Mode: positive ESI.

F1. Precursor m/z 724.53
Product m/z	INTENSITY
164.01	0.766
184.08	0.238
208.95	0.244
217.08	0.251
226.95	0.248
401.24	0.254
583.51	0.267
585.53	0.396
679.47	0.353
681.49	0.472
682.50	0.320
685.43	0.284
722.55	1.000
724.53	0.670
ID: Tentative composition C39H76NNaO7P+. This ion alone may not settle the call. tR 589 s.

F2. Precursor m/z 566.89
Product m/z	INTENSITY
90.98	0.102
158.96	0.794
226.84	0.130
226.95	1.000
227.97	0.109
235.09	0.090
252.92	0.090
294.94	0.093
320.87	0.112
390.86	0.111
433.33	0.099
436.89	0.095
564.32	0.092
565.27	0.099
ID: Likely inorganic or metal-containing ion. Confidence 0.65. tR 590 s.

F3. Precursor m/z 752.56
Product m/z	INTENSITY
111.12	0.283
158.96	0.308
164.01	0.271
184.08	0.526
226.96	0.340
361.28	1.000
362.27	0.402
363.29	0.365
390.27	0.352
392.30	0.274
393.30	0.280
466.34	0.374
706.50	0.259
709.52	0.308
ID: Tentative composition C43H79NO7P+. tR 591 s.

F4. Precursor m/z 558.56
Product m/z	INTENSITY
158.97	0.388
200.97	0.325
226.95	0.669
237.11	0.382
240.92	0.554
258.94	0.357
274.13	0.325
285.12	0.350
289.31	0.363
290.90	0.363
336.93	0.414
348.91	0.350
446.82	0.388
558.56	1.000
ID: Likely inorganic or metal-containing ion. Confidence 0.65. tR 594 s.

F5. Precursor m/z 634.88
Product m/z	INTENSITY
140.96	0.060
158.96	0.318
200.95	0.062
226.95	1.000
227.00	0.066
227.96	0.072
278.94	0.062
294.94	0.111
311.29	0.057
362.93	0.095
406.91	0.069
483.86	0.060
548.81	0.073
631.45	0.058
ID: Likely inorganic or metal-containing ion. Confidence 0.65. tR 602 s.

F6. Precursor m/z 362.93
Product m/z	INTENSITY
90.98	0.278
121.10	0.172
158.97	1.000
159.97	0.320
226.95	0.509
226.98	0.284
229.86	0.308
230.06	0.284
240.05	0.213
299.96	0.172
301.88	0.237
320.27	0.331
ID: Likely inorganic or metal-containing ion. Confidence 0.65. tR 604 s.

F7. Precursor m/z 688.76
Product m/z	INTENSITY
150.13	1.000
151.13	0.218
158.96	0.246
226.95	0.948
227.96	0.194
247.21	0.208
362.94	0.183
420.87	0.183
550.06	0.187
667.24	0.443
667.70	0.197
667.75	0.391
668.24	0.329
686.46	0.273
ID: Likely inorganic or metal-containing ion. Confidence 0.65. tR 615 s.

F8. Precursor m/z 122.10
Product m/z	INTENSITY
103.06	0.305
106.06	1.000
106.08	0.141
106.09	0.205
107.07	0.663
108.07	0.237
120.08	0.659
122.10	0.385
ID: C8H12N+; most likely C8H11N as [M+H]+. No structure assigned. A better scan would help confirm this. Confidence 0.81. tR 616 s.
Chance of each structure for C8H11N [M+H]+: 48% N,N-Dimethylaniline, CN(C)c1ccccc1; 4% 2,4,6-Trimethylpyridine, Cc1cc(C)nc(C)c1; 48% something else

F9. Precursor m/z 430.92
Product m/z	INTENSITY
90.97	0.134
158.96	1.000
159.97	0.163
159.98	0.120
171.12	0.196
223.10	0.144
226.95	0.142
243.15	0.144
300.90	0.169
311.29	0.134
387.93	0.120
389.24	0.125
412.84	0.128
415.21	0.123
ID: Likely inorganic or metal-containing ion. A better scan would help confirm this. Confidence 0.78. tR 617 s.

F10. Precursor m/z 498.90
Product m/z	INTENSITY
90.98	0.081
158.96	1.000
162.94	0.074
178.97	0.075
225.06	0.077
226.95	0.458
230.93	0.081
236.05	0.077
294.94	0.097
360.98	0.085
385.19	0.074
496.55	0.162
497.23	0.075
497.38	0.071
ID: Likely inorganic or metal-containing ion. Confidence 0.65. tR 619 s.

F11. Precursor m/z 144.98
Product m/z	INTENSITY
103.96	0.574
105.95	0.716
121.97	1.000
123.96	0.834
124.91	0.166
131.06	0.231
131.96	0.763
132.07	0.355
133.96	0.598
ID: Likely inorganic or metal-containing ion. Confidence 0.80. tR 620 s.

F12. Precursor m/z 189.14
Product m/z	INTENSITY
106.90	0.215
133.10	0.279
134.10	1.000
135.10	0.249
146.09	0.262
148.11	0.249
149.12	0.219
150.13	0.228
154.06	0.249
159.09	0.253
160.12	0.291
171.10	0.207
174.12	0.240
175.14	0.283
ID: Tentative composition C12H17N2+. A better scan would help confirm this. tR 627 s.

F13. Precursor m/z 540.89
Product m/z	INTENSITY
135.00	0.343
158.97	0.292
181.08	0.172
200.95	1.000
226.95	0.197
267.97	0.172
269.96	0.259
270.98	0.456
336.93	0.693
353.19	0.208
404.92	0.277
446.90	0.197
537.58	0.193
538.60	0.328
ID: Likely inorganic or metal-containing ion. Confidence 0.65. tR 631 s.

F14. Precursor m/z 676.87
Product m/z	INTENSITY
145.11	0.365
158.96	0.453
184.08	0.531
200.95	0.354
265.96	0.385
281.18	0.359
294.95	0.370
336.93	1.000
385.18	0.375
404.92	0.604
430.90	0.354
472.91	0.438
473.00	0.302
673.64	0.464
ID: Likely inorganic or metal-containing ion. Confidence 0.65. tR 632 s.

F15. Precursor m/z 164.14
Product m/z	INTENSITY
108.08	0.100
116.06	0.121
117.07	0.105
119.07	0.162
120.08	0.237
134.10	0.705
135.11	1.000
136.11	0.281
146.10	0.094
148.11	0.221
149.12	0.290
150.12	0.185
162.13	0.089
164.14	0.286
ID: C11H18N+; most likely C11H17N as [M+H]+. No structure assigned. tR 632 s.

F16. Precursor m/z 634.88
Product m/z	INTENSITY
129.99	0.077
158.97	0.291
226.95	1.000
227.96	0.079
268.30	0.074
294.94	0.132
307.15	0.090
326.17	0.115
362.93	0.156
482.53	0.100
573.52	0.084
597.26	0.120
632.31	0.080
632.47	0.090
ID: Likely inorganic or metal-containing ion. A better scan would help confirm this. Confidence 0.78. tR 635 s.

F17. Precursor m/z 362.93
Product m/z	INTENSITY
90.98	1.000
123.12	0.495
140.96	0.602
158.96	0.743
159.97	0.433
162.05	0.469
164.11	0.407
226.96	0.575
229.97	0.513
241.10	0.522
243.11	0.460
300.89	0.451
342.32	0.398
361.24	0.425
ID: Likely inorganic or metal-containing ion. A better scan would help confirm this. Confidence 0.71. tR 637 s.

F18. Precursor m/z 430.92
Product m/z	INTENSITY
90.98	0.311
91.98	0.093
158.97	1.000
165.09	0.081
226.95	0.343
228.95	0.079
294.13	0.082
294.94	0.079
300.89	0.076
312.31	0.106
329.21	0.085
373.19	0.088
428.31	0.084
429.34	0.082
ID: Likely inorganic or metal-containing ion. Confidence 0.80. tR 649 s.

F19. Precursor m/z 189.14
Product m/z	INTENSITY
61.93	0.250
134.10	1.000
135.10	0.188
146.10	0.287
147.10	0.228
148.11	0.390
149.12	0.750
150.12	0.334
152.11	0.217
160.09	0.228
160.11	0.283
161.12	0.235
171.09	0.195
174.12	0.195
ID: Tentative composition C12H17N2+. A better scan would help confirm this. tR 658 s.

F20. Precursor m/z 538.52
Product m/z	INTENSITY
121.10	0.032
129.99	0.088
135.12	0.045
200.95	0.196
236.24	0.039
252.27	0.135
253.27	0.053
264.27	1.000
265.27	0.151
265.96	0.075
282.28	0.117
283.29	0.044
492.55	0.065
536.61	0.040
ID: Tentatively the lipid Cer 34:1;O2 (C34H67NO3, [M+H]+). A better scan would help confirm this. Confidence 0.70. tR 660 s.

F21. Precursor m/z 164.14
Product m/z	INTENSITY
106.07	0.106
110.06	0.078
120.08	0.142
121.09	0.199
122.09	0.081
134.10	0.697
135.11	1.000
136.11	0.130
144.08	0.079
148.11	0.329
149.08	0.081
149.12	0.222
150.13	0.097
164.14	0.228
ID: Composition C11H18N+; not identified further. tR 666 s.

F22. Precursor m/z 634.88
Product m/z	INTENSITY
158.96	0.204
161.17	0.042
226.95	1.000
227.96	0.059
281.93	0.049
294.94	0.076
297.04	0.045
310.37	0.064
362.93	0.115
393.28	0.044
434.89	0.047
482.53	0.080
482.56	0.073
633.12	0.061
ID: Likely inorganic or metal-containing ion. Confidence 0.65. tR 666 s.

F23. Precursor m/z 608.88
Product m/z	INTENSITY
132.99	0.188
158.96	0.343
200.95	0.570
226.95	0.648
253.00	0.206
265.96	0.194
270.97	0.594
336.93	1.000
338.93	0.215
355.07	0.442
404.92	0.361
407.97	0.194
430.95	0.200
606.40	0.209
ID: Likely inorganic or metal-containing ion. Confidence 0.65. tR 666 s.

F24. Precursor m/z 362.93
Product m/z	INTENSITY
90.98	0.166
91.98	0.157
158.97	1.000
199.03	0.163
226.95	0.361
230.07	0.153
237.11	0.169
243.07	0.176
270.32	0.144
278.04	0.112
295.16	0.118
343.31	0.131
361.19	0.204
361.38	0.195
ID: Likely inorganic or metal-containing ion. A better scan would help confirm this. Confidence 0.75. tR 667 s.

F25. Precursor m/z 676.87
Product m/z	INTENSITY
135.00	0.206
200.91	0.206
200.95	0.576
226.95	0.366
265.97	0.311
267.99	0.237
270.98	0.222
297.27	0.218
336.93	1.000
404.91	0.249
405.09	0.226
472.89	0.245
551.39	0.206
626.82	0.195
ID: Likely inorganic or metal-containing ion. Confidence 0.65. tR 669 s.

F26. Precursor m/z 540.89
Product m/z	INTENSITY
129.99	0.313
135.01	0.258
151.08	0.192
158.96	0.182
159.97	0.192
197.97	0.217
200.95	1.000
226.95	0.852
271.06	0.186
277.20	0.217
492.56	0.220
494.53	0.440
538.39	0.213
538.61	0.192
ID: Likely inorganic or metal-containing ion. Confidence 0.65. tR 673 s.

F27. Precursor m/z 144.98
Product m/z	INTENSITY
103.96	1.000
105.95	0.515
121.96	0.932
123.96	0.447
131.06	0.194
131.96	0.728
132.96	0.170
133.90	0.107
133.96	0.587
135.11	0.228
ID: Likely inorganic or metal-containing ion. Confidence 0.80. tR 684 s.

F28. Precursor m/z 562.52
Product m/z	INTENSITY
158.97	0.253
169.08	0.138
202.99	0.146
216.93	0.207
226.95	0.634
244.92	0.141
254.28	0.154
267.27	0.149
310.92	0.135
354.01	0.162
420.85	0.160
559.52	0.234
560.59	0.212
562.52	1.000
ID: Likely inorganic or metal-containing ion. Confidence 0.65. tR 685 s.

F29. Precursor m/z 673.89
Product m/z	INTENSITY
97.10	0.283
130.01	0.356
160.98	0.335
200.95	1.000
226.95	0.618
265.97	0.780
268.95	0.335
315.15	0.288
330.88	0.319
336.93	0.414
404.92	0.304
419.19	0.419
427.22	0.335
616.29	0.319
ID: Likely inorganic or metal-containing ion. Confidence 0.65. tR 688 s.

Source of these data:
Organism or sample type: Homo sapiens
Instrument: maXis
Material: sputum
Method: maXis qTOF, positive mode
Extract: ethyl acetate then methanol
Clinical group: cystic fibrosis
Project: 4y longitudinal
